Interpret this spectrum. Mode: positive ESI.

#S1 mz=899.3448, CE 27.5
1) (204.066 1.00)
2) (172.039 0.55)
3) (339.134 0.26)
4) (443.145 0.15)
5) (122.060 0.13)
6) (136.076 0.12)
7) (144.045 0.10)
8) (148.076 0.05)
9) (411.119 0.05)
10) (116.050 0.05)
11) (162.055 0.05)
Small ions: 136.076 C8H10NO+, 122.060 C7H8NO+. No formula scored well. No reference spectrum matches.

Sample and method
Source given for the study: Perilla frutescens
Instrument: Q Exactive
Study: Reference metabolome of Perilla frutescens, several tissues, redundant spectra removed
